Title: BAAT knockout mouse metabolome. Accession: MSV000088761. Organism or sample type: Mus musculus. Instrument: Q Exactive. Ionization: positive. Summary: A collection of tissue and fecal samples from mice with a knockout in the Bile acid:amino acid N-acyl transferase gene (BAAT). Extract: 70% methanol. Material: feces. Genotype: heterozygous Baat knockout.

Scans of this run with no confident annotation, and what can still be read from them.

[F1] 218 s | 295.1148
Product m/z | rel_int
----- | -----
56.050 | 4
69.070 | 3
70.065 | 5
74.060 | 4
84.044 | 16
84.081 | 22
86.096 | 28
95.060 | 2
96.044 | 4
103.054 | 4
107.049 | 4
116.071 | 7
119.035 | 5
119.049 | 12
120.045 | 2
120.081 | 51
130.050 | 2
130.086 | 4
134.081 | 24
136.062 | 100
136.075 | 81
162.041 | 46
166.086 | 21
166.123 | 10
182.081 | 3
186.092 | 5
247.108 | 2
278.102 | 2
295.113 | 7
Ion C11H15N6O4+, likely [M+H]+ of C11H14N6O4; structure open.
Peak formulas, by exact mass: 70.065 C4H8N+; 84.044 C4H6NO+; 84.081 C5H10N+; 86.096 C5H12N+; 96.044 C5H6NO+; 116.071 C5H10NO2+; 119.035 C5H3N4+; 120.081 C8H10N+; 130.086 C6H12NO2+; 134.081 C5H12NO3+; 136.062 C5H6N5+; 136.075 C8H10NO+; 162.041 C6H4N5O+; 295.113 C11H15N6O4+ (precursor)

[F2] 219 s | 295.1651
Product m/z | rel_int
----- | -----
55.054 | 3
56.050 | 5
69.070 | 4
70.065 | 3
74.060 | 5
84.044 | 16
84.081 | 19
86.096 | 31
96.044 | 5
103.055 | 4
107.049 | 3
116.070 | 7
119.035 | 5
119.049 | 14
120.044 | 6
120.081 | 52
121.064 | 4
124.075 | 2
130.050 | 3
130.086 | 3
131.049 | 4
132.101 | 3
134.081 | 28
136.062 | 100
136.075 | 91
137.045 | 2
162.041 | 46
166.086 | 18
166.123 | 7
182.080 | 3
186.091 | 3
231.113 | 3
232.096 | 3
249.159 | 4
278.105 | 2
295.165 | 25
Ion formula C15H23N2O4+; adduct and structure open. Likely class: Carboxylic acids and derivatives.
Peak formulas, by exact mass: 56.050 C3H6N+; 74.060 C3H8NO+; 84.044 C4H6NO+; 84.081 C5H10N+; 86.096 C5H12N+; 96.044 C5H6NO+; 116.070 C5H10NO2+; 119.049 C8H7O+; 120.044 C7H6NO+; 120.081 C8H10N+; 121.064 C8H9O+; 134.081 C5H12NO3+; 136.075 C8H10NO+; 166.086 C9H12NO2+; 166.123 C10H16NO+; 295.165 C15H23N2O4+ (precursor)

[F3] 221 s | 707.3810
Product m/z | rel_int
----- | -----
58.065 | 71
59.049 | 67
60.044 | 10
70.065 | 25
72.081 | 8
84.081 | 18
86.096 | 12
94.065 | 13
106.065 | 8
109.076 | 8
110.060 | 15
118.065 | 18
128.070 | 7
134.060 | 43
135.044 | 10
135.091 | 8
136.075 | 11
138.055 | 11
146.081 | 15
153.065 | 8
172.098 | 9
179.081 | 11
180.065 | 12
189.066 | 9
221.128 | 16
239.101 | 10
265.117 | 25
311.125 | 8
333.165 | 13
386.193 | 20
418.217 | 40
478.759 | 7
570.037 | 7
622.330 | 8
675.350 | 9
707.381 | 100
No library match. Formula: undetermined. Small ions: 146.081 C6H12NO3+, 138.055 C7H8NO2+, 136.075 C8H10NO+, 135.091 C8H11N2+, 118.065 C8H8N+, 110.060 C6H8NO+, 109.076 C6H9N2+, 106.065 C7H8N+, 94.065 C6H8N+, 86.096 C5H12N+, 84.081 C5H10N+, 72.081 C4H10N+, 70.065 C4H8N+, 60.044 C2H6NO+, 59.049 C3H7O+, 58.065 C3H8N+. Commonly read as 136.075 (tyrosine immonium), 86.096 (leucine or isoleucine immonium), 84.081 (lysine or pipecolate immonium), though other structures fit.

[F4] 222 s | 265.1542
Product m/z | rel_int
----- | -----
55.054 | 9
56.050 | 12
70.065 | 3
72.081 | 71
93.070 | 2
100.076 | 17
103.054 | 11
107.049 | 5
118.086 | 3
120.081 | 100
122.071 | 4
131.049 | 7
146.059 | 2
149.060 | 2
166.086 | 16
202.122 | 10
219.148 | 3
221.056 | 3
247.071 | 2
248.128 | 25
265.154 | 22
Likely 2-(5-aminopentanoylamino)-3-phenylpropanoic acid, NCCCCC(=O)NC(Cc1ccccc1)C(=O)O (C14H20N2O3, [M+H]+). Likely class: Carboxylic acids and derivatives.
Peak formulas, by exact mass: 55.054 C4H7+; 56.050 C3H6N+; 72.081 C4H10N+ from *CCCCN; 100.076 C5H10NO+ from *C(=O)CCCCN; 103.054 C8H7+; 107.049 C7H7O+; 120.081 C8H10N+ phenylalanine immonium; 131.049 C9H7O+; 166.086 C9H12NO2+ from *NC(Cc1ccccc1)C(=O)O; 202.122 C13H16NO+ loss of CH5NO2; 248.128 C14H18NO3+ loss of NH3; 265.154 C14H21N2O3+ (precursor)
Chance of each structure for C14H20N2O3 [M+H]+: 2-(5-aminopentanoylamino)-3-phenylpropanoic acid, NCCCCC(=O)NC(Cc1ccccc1)C(=O)O, p=72%; something else, p=28%

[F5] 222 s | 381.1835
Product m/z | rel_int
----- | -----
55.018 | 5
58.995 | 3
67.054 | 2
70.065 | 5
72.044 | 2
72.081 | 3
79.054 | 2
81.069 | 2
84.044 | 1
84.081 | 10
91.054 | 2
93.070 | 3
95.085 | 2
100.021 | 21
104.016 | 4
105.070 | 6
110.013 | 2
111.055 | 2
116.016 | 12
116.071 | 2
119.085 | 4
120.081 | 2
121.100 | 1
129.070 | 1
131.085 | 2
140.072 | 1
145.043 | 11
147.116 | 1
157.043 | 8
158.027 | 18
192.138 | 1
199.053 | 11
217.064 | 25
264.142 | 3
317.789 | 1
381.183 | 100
Ion formula probably C18H26N3O6+. The selected precursor is its M+1 isotope peak.

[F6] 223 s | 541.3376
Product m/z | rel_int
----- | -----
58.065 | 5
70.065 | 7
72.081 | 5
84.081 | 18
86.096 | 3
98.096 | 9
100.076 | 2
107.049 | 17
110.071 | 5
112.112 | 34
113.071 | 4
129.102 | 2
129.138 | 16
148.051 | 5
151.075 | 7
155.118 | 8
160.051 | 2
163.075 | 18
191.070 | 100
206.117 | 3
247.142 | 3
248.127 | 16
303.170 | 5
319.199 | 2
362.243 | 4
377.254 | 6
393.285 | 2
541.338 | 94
Ion C30H45N4O5+, likely [M+H]+ of C30H44N4O5; structure open.
Peak formulas, by exact mass: 58.065 C3H8N+; 70.065 C4H8N+; 72.081 C4H10N+; 84.081 C5H10N+; 98.096 C6H12N+; 107.049 C7H7O+; 110.071 C5H8N3+; 112.112 C7H14N+; 113.071 C5H9N2O+; 129.138 C7H17N2+; 151.075 C9H11O2+; 155.118 C8H15N2O+; 163.075 C10H11O2+; 191.070 C11H11O3+; 248.127 C14H18NO3+; 303.170 C17H23N2O3+; 377.254 C20H33N4O3+; 541.338 C30H45N4O5+ (precursor)

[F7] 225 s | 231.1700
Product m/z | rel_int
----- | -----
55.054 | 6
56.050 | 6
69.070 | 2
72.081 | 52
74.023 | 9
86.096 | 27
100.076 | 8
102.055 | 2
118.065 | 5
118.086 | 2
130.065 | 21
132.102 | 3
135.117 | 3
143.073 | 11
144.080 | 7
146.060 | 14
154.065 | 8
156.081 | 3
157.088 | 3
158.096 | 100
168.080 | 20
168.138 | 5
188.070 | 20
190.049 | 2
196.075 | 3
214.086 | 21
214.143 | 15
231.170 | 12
Ion formula C11H23N2O3+; adduct and structure open. Much of the strong signal is not assigned to this ion.

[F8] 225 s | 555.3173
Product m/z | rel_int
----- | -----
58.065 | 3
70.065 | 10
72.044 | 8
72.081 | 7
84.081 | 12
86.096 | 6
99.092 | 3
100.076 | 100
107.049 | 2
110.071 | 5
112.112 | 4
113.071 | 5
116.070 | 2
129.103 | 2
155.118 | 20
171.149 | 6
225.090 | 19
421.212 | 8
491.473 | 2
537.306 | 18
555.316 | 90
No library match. Ranked ion formulas (unconfirmed): C30H43N4O6+ (98% of fragment height). Precursor loses H2O to 537.306. Small ions: 171.149 C9H19N2O+, 155.118 C8H15N2O+, 100.076 C5H10NO+, 86.096 C5H12N+, 84.081 C5H10N+, 72.081 C4H10N+, 72.044 C3H6NO+, 70.065 C4H8N+.

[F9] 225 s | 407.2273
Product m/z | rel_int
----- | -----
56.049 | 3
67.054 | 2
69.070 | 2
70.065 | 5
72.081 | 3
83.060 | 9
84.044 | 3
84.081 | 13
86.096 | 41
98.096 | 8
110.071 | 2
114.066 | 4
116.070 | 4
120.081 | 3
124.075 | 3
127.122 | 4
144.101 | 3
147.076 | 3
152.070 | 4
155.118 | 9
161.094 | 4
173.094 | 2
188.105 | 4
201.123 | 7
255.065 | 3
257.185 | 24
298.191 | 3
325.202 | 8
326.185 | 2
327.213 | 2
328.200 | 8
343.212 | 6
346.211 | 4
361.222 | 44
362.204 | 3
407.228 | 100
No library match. Ranked ion formulas (unconfirmed): C20H31N4O5+ (100% of fragment height). Precursor loses CH2O2 to 361.222, CH2O2 + H2O to 343.212. Small ions: 155.118 C8H15N2O+, 147.076 C5H11N2O3+, 127.122 C7H15N2+, 124.075 C7H10NO+, 120.081 C8H10N+, 116.070 C5H10NO2+, 114.066 C4H8N3O+, 110.071 C5H8N3+, 98.096 C6H12N+, 86.096 C5H12N+, 84.081 C5H10N+, 84.044 C4H6NO+, 83.060 C4H7N2+, 72.081 C4H10N+, 70.065 C4H8N+, 69.070 C5H9+, 56.049 C3H6N+. Commonly read as 86.096 (leucine or isoleucine immonium), 84.081 (lysine or pipecolate immonium), though other structures fit.

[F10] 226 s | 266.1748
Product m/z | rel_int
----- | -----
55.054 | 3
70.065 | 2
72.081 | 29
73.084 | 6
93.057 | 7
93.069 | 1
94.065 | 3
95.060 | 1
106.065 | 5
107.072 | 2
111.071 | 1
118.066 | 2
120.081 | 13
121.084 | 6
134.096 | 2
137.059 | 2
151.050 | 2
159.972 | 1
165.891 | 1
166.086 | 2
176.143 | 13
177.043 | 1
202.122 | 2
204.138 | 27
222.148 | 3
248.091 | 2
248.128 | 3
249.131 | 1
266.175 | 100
Ion formula probably C15H24NO3+.
Peak formulas, by exact mass: 55.054 C4H7+; 70.065 C4H8N+; 72.081 C4H10N+; 93.057 C6H7N+•; 94.065 C6H8N+; 106.065 C7H8N+; 118.066 C8H8N+; 120.081 C8H10N+; 134.096 C9H12N+; 137.059 C8H9O2+; 166.086 C9H12NO2+; 176.143 C12H18N+ loss of C3H6O3; 202.122 C13H16NO+ loss of C2H8O2; 204.138 C13H18NO+ loss of C2H6O2; 222.148 C13H20NO2+ loss of C2H4O; 266.175 C15H24NO3+ (precursor)

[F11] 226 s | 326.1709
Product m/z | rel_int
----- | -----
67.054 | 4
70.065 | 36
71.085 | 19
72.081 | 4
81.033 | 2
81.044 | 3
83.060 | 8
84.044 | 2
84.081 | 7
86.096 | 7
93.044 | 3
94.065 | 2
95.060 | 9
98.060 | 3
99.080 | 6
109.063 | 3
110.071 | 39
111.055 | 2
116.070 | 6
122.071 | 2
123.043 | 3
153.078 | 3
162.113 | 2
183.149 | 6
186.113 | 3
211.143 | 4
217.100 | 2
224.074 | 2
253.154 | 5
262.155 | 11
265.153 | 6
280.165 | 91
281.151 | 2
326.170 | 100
Ion formula C15H24N3O5+; adduct and structure open. This scan alone may not settle the call.
Peak formulas, by exact mass: 70.065 C4H8N+; 71.085 C5H11+; 72.081 C4H10N+; 83.060 C4H7N2+; 84.081 C5H10N+; 86.096 C5H12N+; 95.060 C5H7N2+; 99.080 C6H11O+; 110.071 C5H8N3+; 116.070 C5H10NO2+; 183.149 C10H19N2O+; 211.143 C11H19N2O2+; 253.154 C13H21N2O3+ loss of C2H3NO2; 262.155 C14H20N3O2+ loss of CH2O2 + H2O; 265.153 C14H21N2O3+ loss of CH3NO2; 280.165 C14H22N3O3+ loss of CH2O2; 326.170 C15H24N3O5+ (precursor)

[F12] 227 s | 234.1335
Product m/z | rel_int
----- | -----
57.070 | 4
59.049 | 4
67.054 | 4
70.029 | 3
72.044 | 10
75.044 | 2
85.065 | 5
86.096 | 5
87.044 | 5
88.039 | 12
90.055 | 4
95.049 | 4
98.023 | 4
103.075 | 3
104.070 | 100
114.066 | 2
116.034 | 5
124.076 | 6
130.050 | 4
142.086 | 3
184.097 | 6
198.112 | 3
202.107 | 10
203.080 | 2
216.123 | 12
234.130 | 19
Tentatively Methyl pantothenate, COC(=O)CCNC(=O)C(O)C(C)(C)CO (C10H19NO5, [M+H]+). Likely class: Carboxylic acids and derivatives.
Peak formulas, by exact mass: 57.070 C4H9+; 67.054 C5H7+; 72.044 C3H6NO+; 85.065 C5H9O+; 86.096 C5H12N+; 87.044 C4H7O2+; 88.039 C3H6NO2+; 104.070 C4H10NO2+; 116.034 C4H6NO3+; 124.076 C7H10NO+; 130.050 C5H8NO3+; 184.097 C9H14NO3+ loss of CH6O2; 202.107 C9H16NO4+ loss of CH4O; 216.123 C10H18NO4+ loss of H2O
Chance of each structure for C10H19NO5 [M+H]+: Methyl pantothenate, COC(=O)CCNC(=O)C(O)C(C)(C)CO, p=64%; something else, p=36%

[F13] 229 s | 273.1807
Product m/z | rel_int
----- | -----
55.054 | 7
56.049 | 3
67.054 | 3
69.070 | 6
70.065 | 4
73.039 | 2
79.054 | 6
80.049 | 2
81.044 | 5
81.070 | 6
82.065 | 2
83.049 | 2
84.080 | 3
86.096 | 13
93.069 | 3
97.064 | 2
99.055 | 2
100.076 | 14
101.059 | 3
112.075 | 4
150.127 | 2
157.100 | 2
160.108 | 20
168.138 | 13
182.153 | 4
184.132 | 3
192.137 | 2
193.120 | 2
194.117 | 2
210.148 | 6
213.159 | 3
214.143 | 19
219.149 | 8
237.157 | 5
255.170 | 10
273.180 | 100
Ion formula probably C13H25N2O4+.
Peak formulas, by exact mass: 55.054 C4H7+; 56.049 C3H6N+; 67.054 C5H7+; 69.070 C5H9+; 70.065 C4H8N+; 73.039 C2H5N2O+; 79.054 C6H7+; 80.049 C5H6N+; 81.044 C4H5N2+; 81.070 C6H9+; 82.065 C5H8N+; 83.049 C5H7O+; 84.080 C5H10N+; 86.096 C5H12N+; 93.069 C7H9+; 97.064 C6H9O+; 99.055 C4H7N2O+; 100.076 C5H10NO+; 101.059 C5H9O2+; 112.075 C6H10NO+; 150.127 C10H16N+; 157.100 C12H13+; 168.138 C10H18NO+; 184.132 C10H18NO2+ loss of C3H7NO2; 192.137 C12H18NO+ loss of CH7NO3; 194.117 C11H16NO2+ loss of C2H9NO2; 210.148 C12H20NO2+ loss of CH5NO2; 213.159 C11H21N2O2+ loss of C2H4O2; 214.143 C11H20NO3+ loss of C2H5NO; 219.149 C13H19N2O+ loss of 3 H2O; 255.170 C13H23N2O3+ loss of H2O; 273.180 C13H25N2O4+ (precursor)

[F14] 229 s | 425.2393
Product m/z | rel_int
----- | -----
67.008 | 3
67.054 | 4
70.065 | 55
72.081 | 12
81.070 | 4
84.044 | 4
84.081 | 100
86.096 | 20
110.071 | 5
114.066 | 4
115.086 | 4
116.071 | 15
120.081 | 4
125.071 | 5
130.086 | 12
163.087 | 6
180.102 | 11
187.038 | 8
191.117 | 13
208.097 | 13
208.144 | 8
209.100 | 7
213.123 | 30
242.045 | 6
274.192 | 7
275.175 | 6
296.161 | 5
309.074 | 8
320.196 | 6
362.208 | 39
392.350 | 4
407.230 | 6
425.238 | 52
Ion formula probably C20H33N4O6+.
Peak formulas, by exact mass: 67.054 C5H7+; 70.065 C4H8N+; 72.081 C4H10N+; 81.070 C6H9+; 84.044 C4H6NO+; 84.081 C5H10N+; 86.096 C5H12N+; 110.071 C5H8N3+; 114.066 C4H8N3O+; 116.071 C5H10NO2+; 120.081 C8H10N+; 125.071 C6H9N2O+; 130.086 C6H12NO2+; 163.087 C9H11N2O+; 180.102 C10H14NO2+; 187.038 C11H7O3+; 191.117 C11H15N2O+; 208.097 C11H14NO3+; 208.144 C11H18N3O+; 213.123 C10H17N2O3+; 274.192 C16H24N3O+; 275.175 C16H23N2O2+; 320.196 C17H26N3O3+; 362.208 C19H28N3O4+ loss of CH5NO2; 407.230 C20H31N4O5+ loss of H2O; 425.238 C20H33N4O6+ (precursor)

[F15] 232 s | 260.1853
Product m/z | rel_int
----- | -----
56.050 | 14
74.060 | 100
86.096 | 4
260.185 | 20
Ion formula probably C13H26NO4+.
Peak formulas, by exact mass: 56.050 C3H6N+; 74.060 C3H8NO+; 260.185 C13H26NO4+ (precursor)

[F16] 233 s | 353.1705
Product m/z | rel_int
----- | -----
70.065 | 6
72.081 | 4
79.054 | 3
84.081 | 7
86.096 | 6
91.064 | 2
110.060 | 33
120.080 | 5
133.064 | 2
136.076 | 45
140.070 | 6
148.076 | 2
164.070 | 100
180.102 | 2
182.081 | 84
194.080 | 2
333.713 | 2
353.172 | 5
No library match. Ranked ion formulas (unconfirmed): C17H25N2O6+ (92% of fragment height). Small ions: 140.070 C7H10NO2+, 136.076 C8H10NO+, 110.060 C6H8NO+, 86.096 C5H12N+, 84.081 C5H10N+, 70.065 C4H8N+. Commonly read as 136.076 (tyrosine immonium), though other structures fit.
